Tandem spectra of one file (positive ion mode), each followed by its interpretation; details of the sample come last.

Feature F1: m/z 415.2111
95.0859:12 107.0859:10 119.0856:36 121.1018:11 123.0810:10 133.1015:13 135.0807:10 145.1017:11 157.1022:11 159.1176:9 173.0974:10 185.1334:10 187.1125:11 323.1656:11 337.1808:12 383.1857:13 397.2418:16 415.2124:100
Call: Ion formula C24H31O6+; adduct and structure open. A better scan would help confirm this. (p = 0.95). RT 591 s.
Peak assignments: 415.2124 C24H31O6+ precursor | 383.1857 C23H27O5+ (CH4O lost) | 337.1808 C22H25O3+ (C2H6O3 lost) | 323.1656 C21H23O3+ (C3H8O3 lost) | 187.1125 C13H15O+ | 185.1334 C14H17+ | 159.1176 C12H15+ | 157.1022 C12H13+ | 145.1017 C11H13+ | 135.0807 C9H11O+ | 133.1015 C10H13+ | 123.0810 C8H11O+ | 121.1018 C9H13+ | 119.0856 C9H11+ | 107.0859 C8H11+ | 95.0859 C7H11+

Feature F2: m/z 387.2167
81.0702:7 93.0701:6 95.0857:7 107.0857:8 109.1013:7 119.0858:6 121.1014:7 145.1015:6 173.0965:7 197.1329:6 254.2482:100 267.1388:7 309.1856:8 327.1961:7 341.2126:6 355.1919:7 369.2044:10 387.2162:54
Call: Ion formula C23H31O5+; adduct and structure open. A better scan would help confirm this. Much of the strong signal is not assigned to this ion. RT 591 s.

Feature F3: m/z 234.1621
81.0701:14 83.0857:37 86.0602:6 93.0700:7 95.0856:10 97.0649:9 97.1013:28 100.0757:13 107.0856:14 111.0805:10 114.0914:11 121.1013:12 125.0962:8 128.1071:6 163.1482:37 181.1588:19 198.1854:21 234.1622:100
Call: Tentative composition C12H25ClNO+. (p = 0.79). RT 591 s.
Peak assignments: 234.1622 C12H25ClNO+ precursor | 198.1854 C12H24NO+ (HCl lost) | 128.1071 C7H14NO+ | 125.0962 C8H13O+ | 121.1013 C9H13+ | 114.0914 C6H12NO+ | 111.0805 C7H11O+ | 107.0856 C8H11+ | 100.0757 C5H10NO+ | 97.1013 C7H13+ | 97.0649 C6H9O+ | 95.0856 C7H11+ | 93.0700 C7H9+ | 86.0602 C4H8NO+ | 83.0857 C6H11+ | 81.0701 C6H9+

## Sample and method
Source given for the study: environmental samples
Mass spectrometer: Q Exactive
Method: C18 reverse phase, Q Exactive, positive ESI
Extract: solid phase extraction (PPL), methanol
Material: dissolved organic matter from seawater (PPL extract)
Dataset: Lab ETNP 2017 and 2018
Repository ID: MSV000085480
